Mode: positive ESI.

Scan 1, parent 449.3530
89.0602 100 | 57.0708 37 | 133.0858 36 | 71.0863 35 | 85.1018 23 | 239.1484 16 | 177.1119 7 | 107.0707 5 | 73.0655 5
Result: Low-mass fragments fit 89.0602 C4H9O2+, 85.1018 C6H13+. It comes off at 45.6 min.

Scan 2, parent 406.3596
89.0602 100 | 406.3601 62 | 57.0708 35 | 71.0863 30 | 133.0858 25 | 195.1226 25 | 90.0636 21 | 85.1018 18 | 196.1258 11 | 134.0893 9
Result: Tentatively 2-[2-[2-(2-pentadecoxyethoxy)ethoxy]ethoxy]ethanol, CCCCCCCCCCCCCCCOCCOCCOCCOCCO or a related isomer (C23H48O5, [M+H]+). Class: Organooxygen compounds. The selected precursor is its M+1 isotope peak. Confidence 0.57. It comes off at 45.8 min.

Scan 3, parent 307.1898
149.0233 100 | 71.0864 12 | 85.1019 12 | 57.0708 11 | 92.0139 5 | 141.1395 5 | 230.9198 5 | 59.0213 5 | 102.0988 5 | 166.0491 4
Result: Low-mass fragments fit 149.0233 C8H5O3+, 85.1019 C6H13+. Tentative formulas, best first: C18H27O4+ (31% of fragment height). It comes off at 46.7 min.

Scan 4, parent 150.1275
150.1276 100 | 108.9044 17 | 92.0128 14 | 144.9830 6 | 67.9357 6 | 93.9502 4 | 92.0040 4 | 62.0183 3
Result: Ion formula probably C10H16N+. It comes off at 46.8 min.

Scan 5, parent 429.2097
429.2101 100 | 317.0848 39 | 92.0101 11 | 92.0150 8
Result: Composition C20H38NaO4S2+; not identified further. This ion alone may not settle the call. It comes off at 46.9 min.

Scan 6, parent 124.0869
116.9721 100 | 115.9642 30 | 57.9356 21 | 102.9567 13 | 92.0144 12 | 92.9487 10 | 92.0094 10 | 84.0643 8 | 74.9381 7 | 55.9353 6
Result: Likely inorganic or metal-containing ion. Confidence 0.80. It comes off at 47.0 min.

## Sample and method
Acquired on: Q Exactive
Method: iterative inclusion list acquisition
Material: sewage sludge
Title: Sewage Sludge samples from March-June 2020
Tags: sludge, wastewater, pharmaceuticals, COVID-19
